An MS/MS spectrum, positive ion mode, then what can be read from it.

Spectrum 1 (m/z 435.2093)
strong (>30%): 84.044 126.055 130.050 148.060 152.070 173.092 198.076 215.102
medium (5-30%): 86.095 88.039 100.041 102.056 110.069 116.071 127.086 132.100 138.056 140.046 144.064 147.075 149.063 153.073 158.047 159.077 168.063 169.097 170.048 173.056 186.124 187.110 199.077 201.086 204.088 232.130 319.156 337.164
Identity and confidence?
Precursor loses C8H13NO5 to 232.130. Low-mass fragments fit 173.092 C7H13N2O3+, 159.077 C6H11N2O3+, 152.070 C8H10NO2+, 130.050 C5H8NO3+, 127.086 C6H11N2O+, 126.055 C6H8NO2+, 88.039 C3H6NO2+, 84.044 C4H6NO+. Retention time: 0.5 min.

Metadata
Organism: Acinonyx jubatus
Acquired on: maXis
Preparation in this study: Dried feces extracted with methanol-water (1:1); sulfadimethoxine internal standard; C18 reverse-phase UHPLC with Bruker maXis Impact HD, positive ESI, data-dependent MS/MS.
This injection: health: healthy; method: C18 positive ESI maXis; material: feces; treatment: original diet (Special Beef)
Project: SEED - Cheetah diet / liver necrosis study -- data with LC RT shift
